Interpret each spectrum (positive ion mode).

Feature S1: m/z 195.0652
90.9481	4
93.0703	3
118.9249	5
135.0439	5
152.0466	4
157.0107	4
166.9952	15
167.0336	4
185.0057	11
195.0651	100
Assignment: Fragments with one fitting formula: 93.0703 C7H9+. Retention time: 296 s.

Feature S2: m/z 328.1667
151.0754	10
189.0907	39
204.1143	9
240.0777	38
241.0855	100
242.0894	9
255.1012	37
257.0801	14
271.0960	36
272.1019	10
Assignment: Reads as calcium adduct ion (CaC14H28N2O4+). Retention time: 299 s.

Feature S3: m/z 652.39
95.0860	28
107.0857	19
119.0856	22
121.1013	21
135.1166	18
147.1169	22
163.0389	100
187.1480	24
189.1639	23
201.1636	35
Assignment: Tentative composition C39H55O8+. The selected precursor is its M+1 isotope peak. Retention time: 319 s.

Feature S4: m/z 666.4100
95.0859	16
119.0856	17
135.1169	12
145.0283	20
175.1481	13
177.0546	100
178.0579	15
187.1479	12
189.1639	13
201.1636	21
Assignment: C40H57O8+; most likely C40H56O8 as [M+H]+. No structure assigned. The selected precursor is its M+1 isotope peak. Retention time: 344 s.

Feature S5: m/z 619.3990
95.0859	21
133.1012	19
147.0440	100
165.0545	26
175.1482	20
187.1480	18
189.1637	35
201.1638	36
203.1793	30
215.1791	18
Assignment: Fragments with one fitting formula: 95.0859 C7H11+. Retention time: 352 s.

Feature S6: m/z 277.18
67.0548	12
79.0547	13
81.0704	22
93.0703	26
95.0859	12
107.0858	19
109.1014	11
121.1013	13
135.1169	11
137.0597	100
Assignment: Fragments with one fitting formula: 109.1014 C8H13+, 107.0858 C8H11+, 95.0859 C7H11+, 93.0703 C7H9+, 81.0704 C6H9+, 79.0547 C6H7+, 67.0548 C5H7+. Retention time: 362 s.

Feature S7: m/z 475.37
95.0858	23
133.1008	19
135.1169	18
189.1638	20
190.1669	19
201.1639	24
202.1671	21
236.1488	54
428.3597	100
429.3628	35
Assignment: Fragments with one fitting formula: 95.0858 C7H11+. Retention time: 380 s.

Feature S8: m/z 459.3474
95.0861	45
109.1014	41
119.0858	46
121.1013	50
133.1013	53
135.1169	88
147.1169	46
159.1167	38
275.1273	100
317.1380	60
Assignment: Fragments with one fitting formula: 159.1167 C12H15+, 147.1169 C11H15+, 119.0858 C9H11+, 109.1014 C8H13+, 95.0861 C7H11+. Retention time: 387 s.

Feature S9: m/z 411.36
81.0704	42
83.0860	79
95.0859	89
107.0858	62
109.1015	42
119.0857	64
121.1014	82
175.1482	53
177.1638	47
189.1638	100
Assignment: Fragments with one fitting formula: 119.0857 C9H11+, 109.1015 C8H13+, 107.0858 C8H11+, 95.0859 C7H11+, 83.0860 C6H11+, 81.0704 C6H9+. Retention time: 388 s.

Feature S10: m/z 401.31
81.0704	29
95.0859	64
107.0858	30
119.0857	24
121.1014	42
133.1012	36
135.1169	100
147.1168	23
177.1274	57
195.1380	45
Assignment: Fragments with one fitting formula: 147.1168 C11H15+, 119.0857 C9H11+, 107.0858 C8H11+, 95.0859 C7H11+, 81.0704 C6H9+. Retention time: 398 s.

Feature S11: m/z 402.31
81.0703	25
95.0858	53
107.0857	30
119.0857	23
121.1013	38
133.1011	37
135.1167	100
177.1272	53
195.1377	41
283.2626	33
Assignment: Fragments with one fitting formula: 119.0857 C9H11+, 107.0857 C8H11+, 95.0858 C7H11+, 81.0703 C6H9+. Retention time: 400 s.

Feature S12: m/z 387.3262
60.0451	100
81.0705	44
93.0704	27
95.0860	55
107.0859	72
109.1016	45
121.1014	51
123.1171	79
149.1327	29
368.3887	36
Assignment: Fragments with one fitting formula: 149.1327 C11H17+, 123.1171 C9H15+, 109.1016 C8H13+, 107.0859 C8H11+, 95.0860 C7H11+, 93.0704 C7H9+, 81.0705 C6H9+. Retention time: 417 s.

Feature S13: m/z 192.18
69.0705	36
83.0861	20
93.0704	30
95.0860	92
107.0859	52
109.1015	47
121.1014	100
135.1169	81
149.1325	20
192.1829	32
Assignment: Unknown. Retention time: 420 s.

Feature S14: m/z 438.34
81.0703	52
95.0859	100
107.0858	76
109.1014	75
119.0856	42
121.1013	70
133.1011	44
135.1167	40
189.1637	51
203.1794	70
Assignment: Fragments with one fitting formula: 119.0856 C9H11+, 109.1014 C8H13+, 107.0858 C8H11+, 95.0859 C7H11+, 81.0703 C6H9+. Retention time: 435 s.

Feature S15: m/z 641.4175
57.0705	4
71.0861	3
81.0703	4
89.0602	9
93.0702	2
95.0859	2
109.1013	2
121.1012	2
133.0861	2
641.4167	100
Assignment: Fragments with one fitting formula: 109.1013 C8H13+, 95.0859 C7H11+, 93.0702 C7H9+, 89.0602 C4H9O2+, 81.0703 C6H9+, 71.0861 C5H11+. Retention time: 448 s.

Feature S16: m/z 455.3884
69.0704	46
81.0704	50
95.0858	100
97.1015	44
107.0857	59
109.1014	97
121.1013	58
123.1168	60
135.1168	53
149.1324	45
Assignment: Fragments with one fitting formula: 149.1324 C11H17+, 123.1168 C9H15+, 109.1014 C8H13+, 107.0857 C8H11+, 97.1015 C7H13+, 95.0858 C7H11+, 81.0704 C6H9+, 69.0704 C5H9+. Retention time: 461 s.

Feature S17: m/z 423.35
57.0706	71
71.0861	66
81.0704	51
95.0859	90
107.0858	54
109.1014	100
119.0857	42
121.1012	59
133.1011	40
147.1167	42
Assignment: Fragments with one fitting formula: 147.1167 C11H15+, 119.0857 C9H11+, 109.1014 C8H13+, 107.0858 C8H11+, 95.0859 C7H11+, 81.0704 C6H9+, 71.0861 C5H11+. Retention time: 470 s.

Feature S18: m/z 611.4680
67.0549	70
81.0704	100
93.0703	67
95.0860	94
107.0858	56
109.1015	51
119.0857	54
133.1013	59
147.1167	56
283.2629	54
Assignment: Fragments with one fitting formula: 147.1167 C11H15+, 119.0857 C9H11+, 109.1015 C8H13+, 107.0858 C8H11+, 95.0860 C7H11+, 93.0703 C7H9+, 81.0704 C6H9+. Retention time: 475 s.

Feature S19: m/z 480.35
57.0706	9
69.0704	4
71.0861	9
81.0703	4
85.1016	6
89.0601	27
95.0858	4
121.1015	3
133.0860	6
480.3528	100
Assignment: Fragments with one fitting formula: 95.0858 C7H11+, 89.0601 C4H9O2+, 85.1016 C6H13+, 81.0703 C6H9+, 71.0861 C5H11+, 69.0704 C5H9+. Retention time: 495 s.

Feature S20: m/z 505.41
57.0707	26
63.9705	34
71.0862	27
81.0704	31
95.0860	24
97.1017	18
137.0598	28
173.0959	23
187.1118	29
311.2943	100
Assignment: Fragments with one fitting formula: 173.0959 C12H13O+, 97.1017 C7H13+, 95.0860 C7H11+, 81.0704 C6H9+. Retention time: 507 s.

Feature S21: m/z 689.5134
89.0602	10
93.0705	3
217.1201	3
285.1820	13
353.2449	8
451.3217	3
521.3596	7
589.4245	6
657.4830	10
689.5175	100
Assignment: Fragments with one fitting formula: 93.0705 C7H9+, 89.0602 C4H9O2+. Retention time: 513 s.

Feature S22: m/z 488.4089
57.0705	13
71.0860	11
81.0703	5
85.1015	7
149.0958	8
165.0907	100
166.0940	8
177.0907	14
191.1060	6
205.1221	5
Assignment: Fragments with one fitting formula: 85.1015 C6H13+, 71.0860 C5H11+. Retention time: 540 s.

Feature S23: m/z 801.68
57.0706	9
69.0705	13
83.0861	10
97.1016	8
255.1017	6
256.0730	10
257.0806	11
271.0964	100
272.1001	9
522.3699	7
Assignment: Fragments with one fitting formula: 97.1016 C7H13+, 83.0861 C6H11+, 69.0705 C5H9+. Retention time: 545 s.

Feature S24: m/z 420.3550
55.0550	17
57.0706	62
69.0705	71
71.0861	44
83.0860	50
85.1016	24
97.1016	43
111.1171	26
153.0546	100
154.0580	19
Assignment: Fragments with one fitting formula: 153.0546 C8H9O3+, 111.1171 C8H15+, 97.1016 C7H13+, 85.1016 C6H13+, 83.0860 C6H11+, 71.0861 C5H11+, 69.0705 C5H9+. Retention time: 546 s.

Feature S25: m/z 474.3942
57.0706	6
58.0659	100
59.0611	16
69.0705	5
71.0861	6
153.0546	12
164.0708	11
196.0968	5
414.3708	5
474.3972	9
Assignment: Fragments with one fitting formula: 153.0546 C8H9O3+, 71.0861 C5H11+, 69.0705 C5H9+. Retention time: 546 s.

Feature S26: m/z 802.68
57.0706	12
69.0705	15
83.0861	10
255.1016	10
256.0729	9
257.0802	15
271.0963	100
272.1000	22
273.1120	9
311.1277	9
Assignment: Fragments with one fitting formula: 83.0861 C6H11+. Retention time: 546 s.

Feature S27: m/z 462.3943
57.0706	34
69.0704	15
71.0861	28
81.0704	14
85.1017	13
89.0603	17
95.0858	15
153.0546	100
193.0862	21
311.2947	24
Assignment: Fragments with one fitting formula: 153.0546 C8H9O3+, 95.0858 C7H11+, 89.0603 C4H9O2+, 85.1017 C6H13+, 81.0704 C6H9+, 71.0861 C5H11+, 69.0704 C5H9+. Retention time: 546 s.

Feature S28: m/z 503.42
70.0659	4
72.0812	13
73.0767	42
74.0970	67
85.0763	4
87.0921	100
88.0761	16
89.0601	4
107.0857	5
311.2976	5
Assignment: Fragments with one fitting formula: 107.0857 C8H11+, 88.0761 C4H10NO+, 87.0921 C4H11N2+, 74.0970 C4H12N+, 72.0812 C4H10N+. Retention time: 547 s.

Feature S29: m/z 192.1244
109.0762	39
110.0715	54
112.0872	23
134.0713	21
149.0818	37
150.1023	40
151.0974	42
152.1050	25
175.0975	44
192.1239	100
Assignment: Fragments with one fitting formula: 134.0713 C7H8N3+, 112.0872 C5H10N3+, 110.0715 C5H8N3+, 109.0762 C6H9N2+. Retention time: 612 s.

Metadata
Organism or sample type: Euphorbiaceae
Acquired on: Q-Exactive Plus
Preparation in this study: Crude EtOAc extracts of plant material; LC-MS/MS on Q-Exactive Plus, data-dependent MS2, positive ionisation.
Material: plant crude extract
Setting: New Caledonia
Method: Q-Exactive Plus, ddMS2, positive mode
Extract: ethyl acetate
Study: New Caledonian Euphorbiaceae part2
Accession: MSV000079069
